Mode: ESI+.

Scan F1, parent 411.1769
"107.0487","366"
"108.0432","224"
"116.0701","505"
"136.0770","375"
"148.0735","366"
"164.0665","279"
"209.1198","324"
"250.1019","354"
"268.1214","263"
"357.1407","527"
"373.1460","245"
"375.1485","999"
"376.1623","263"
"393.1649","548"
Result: Mass differences fit H2O to 393.1649. Fragments with one fitting formula: 116.0701 C5H10NO2+. No confident formula. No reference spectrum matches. RT 155 s.

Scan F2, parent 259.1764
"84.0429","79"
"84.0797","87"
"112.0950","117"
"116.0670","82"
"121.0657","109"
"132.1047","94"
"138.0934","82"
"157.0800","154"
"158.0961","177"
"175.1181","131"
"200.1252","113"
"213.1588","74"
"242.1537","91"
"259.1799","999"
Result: No confident formula. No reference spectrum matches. RT 155 s.

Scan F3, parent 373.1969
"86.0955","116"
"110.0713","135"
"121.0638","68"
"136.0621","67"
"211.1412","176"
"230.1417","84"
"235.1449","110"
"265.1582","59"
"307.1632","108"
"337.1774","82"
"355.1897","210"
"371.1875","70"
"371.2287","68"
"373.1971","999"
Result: Ion formula C17H29N2O7+; adduct and structure open. This ion alone may not settle the call. RT 159 s.

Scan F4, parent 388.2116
"89.0583","127"
"95.0848","418" C7H11+
"113.0592","119" C6H9O2+
"121.0644","589" C8H9O+
"123.0799","355" C8H11O+
"133.0844","152"
"137.0964","120" C9H13O+
"149.0945","158"
"189.1263","144" C13H17O+
"207.1365","476" C13H19O2+
"208.1403","150"
"268.1539","126" C14H22NO4+
"386.2361","125"
"388.2111","999" C22H30NO5+ precursor
Result: Tentative composition C22H30NO5+. Estimated probability 0.81. RT 166 s.
Candidates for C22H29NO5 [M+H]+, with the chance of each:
tirandamycin C, CC(C=CC(O)=C1C(=O)CNC1=O)=CC(C)C1OC2(C)OC(CC=C2C)C1C: 15%
something else: 85%

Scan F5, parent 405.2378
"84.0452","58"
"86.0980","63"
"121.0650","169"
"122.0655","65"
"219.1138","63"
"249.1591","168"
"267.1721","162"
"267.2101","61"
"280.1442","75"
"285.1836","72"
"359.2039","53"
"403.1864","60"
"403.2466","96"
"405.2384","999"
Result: Fragments with one fitting formula: 121.0650 C8H9O+. No confident formula. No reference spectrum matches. RT 171 s.

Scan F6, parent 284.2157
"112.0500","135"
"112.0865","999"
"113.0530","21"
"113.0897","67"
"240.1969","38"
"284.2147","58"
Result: Fragments with one fitting formula: 112.0865 C5H10N3+. Formula candidates: C15H30N3S+ (49% of fragment height). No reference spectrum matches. RT 172 s.

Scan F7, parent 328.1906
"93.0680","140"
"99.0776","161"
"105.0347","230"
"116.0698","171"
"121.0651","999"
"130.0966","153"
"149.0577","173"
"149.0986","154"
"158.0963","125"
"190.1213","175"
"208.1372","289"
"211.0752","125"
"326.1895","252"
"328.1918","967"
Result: Ion formula C20H26NO3+; adduct and structure open. RT 172 s.

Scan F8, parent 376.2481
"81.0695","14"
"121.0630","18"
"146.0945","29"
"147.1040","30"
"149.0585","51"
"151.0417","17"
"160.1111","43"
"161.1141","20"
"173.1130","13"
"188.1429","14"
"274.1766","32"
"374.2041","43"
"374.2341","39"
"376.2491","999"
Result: Tentative composition C22H34NO4+. RT 182 s.

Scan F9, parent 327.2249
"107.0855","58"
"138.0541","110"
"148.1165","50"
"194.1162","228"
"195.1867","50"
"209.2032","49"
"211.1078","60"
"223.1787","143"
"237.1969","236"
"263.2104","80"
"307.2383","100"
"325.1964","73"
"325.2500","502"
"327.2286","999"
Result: Fragments with one fitting formula: 107.0855 C8H11+. No confident formula. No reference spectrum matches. RT 185 s.

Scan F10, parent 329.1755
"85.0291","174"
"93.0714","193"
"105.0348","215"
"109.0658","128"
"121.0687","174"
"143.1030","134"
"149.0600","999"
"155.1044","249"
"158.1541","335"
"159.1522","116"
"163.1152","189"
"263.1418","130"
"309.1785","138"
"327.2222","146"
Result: Ion formula C20H25O4+; adduct and structure open. A better scan would help confirm this. Much of the strong signal is not assigned to this ion. RT 199 s.

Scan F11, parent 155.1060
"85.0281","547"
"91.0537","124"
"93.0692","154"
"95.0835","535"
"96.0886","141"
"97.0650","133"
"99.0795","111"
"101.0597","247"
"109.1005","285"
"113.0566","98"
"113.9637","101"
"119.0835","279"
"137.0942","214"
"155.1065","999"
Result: Ion formula C9H15O2+; adduct and structure open. RT 201 s.

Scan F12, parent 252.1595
"94.0296","342"
"95.0330","66"
"121.0995","284"
"167.1030","88"
"185.1154","59"
"188.1440","79"
"193.0768","54"
"194.1188","51"
"206.1532","191" C13H20NO+ (CH2O2 lost)
"216.1342","62"
"217.1501","48"
"234.1476","999" C14H20NO2+ (H2O lost)
"235.1536","242"
"252.1606","100" C14H22NO3+ precursor
Result: C14H22NO3+; most likely C14H21NO3 as [M+H]+. No structure assigned. Estimated probability 0.80. RT 226 s.

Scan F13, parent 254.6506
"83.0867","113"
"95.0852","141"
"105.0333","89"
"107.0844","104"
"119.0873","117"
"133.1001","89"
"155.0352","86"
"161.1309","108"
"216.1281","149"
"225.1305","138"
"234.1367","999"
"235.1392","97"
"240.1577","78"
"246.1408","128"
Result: No confident formula. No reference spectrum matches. RT 275 s.

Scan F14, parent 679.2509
"77.9854","65"
"89.0582","80"
"222.1209","71"
"272.0262","77" C7H6N5O7+
"337.1060","671"
"338.0982","97" C14H16N3O7+
"339.1063","91"
"365.1361","999"
"366.1440","147" C20H20N3O4+
"485.3587","71"
"586.2565","86"
"660.4626","86"
"677.3487","71"
"677.4860","647"
Result: Tentative composition C36H35N6O8+. Estimated probability 0.57. RT 402 s.

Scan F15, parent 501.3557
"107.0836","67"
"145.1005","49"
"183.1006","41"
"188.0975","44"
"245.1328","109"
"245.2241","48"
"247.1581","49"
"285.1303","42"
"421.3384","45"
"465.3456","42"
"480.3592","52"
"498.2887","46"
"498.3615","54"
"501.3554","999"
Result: Tentative composition C29H50NaO5+. This ion alone may not settle the call. RT 416 s.

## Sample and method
Source: Homo sapiens
Instrument: maXis
Extract: ethanol extraction
Material: stool
Recent antibiotic use: <1 month
Title: CMI - UVA Fecal Metabolomics 10.11.2018
